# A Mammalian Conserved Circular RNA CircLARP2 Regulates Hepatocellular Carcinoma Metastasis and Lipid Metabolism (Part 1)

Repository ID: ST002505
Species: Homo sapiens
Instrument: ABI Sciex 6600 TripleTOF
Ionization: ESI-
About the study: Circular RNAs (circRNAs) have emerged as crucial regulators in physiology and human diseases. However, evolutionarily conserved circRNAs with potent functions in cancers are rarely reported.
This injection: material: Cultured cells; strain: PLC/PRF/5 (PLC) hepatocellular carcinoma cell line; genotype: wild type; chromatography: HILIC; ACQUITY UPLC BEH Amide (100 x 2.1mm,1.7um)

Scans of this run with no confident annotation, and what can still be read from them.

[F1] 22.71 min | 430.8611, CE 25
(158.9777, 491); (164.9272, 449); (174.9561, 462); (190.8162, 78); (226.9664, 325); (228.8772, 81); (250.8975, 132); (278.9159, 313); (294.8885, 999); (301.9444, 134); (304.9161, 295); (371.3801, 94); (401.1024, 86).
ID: Reads as inorganic or metal-containing ion. Confidence 0.80.

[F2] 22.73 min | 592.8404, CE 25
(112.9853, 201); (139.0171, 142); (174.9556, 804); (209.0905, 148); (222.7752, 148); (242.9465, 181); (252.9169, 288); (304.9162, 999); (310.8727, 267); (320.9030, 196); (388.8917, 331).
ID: Reads as inorganic or metal-containing ion. Confidence 0.80.

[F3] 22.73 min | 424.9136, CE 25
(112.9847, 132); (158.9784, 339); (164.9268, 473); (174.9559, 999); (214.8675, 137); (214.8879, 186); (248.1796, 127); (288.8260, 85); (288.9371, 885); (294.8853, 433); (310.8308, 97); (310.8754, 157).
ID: Reads as inorganic or metal-containing ion. Confidence 0.80.

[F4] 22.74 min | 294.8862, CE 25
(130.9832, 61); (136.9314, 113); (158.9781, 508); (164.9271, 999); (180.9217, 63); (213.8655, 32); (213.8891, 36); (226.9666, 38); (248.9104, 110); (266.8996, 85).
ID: Reads as inorganic or metal-containing ion. Confidence 0.80.

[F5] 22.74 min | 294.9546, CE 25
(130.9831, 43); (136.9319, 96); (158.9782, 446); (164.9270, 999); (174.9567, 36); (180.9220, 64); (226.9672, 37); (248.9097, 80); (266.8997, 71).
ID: Reads as inorganic or metal-containing ion. Confidence 0.80. The spectrum may be mixed.

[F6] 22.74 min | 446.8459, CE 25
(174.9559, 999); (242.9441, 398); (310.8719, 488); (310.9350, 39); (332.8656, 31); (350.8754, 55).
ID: Reads as inorganic or metal-containing ion. Confidence 0.80. The spectrum may be mixed.

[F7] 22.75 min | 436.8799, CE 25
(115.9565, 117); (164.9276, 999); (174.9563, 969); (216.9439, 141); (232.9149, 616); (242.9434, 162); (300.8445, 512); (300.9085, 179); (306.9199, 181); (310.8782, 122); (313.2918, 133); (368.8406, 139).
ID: Reads as inorganic or metal-containing ion. Confidence 0.80.

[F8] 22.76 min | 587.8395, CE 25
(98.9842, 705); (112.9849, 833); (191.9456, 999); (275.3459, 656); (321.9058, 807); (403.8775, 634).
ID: Reads as inorganic or metal-containing ion. Confidence 0.65.

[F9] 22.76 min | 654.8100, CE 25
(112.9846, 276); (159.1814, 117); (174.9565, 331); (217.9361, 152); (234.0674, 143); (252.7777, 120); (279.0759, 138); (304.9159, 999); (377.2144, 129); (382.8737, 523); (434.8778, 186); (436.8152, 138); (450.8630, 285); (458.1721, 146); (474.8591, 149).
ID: Reads as inorganic or metal-containing ion. Confidence 0.80.

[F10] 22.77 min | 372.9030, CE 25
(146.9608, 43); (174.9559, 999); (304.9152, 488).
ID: Reads as inorganic or metal-containing ion. Confidence 0.80.

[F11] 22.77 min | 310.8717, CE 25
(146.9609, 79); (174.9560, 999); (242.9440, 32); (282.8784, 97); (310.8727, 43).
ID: Reads as inorganic or metal-containing ion. Confidence 0.80. The spectrum may be mixed.

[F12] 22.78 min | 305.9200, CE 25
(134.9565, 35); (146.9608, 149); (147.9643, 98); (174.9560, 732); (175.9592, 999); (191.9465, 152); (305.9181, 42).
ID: Reads as inorganic or metal-containing ion. Confidence 0.80.

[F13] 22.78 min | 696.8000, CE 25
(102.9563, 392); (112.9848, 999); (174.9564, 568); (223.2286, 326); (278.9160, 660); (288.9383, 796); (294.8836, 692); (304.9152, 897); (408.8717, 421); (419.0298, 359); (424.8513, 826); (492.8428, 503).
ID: Reads as inorganic or metal-containing ion. Confidence 0.80.

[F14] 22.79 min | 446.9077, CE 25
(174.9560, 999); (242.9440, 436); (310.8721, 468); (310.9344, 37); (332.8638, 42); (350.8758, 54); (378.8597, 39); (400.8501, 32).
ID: Reads as inorganic or metal-containing ion. Confidence 0.80.

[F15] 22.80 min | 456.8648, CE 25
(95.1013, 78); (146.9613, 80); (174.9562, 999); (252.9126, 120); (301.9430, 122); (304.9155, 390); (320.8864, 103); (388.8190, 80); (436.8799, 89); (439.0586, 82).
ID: Reads as inorganic or metal-containing ion. Confidence 0.80.

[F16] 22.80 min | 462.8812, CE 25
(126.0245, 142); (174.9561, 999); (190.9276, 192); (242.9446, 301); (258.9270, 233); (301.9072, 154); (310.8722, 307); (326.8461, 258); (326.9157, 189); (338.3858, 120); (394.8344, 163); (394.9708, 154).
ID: Reads as inorganic or metal-containing ion. Confidence 0.80.

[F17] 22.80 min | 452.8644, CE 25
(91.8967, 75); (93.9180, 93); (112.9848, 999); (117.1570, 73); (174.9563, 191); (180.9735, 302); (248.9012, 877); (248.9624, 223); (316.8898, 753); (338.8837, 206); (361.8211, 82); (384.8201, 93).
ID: Reads as inorganic or metal-containing ion. Confidence 0.80. The spectrum may be mixed.

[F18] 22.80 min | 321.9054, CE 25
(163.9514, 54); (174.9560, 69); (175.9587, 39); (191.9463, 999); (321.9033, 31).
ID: Reads as inorganic or metal-containing ion. Confidence 0.80.

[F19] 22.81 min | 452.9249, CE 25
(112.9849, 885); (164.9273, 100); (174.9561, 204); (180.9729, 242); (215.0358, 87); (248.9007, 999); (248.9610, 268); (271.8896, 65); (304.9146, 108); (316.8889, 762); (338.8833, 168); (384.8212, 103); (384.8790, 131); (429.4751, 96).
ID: Reads as inorganic or metal-containing ion. Confidence 0.80.

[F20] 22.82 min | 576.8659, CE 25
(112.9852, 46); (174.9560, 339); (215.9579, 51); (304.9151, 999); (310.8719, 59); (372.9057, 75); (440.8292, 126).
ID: Reads as inorganic or metal-containing ion. Confidence 0.80.

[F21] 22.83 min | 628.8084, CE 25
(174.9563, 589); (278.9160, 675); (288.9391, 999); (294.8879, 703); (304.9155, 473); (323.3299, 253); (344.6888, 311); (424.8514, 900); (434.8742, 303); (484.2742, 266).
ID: Reads as inorganic or metal-containing ion. Confidence 0.80.

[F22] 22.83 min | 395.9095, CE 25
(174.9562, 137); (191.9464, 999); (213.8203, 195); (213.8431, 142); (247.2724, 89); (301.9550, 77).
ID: Reads as inorganic or metal-containing ion. Confidence 0.65.

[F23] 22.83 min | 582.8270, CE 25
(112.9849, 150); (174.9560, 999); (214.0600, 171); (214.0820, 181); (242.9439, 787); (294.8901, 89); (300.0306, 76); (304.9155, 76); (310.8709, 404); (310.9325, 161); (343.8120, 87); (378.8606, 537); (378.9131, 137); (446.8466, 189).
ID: Reads as inorganic or metal-containing ion. Confidence 0.80. The spectrum may be mixed.

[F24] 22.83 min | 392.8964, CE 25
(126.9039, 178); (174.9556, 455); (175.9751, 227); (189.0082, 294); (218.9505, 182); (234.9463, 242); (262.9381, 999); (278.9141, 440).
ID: Reads as inorganic or metal-containing ion. Confidence 0.80.

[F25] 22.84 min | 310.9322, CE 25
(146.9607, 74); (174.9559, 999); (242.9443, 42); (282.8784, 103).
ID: Reads as inorganic or metal-containing ion. Confidence 0.80.
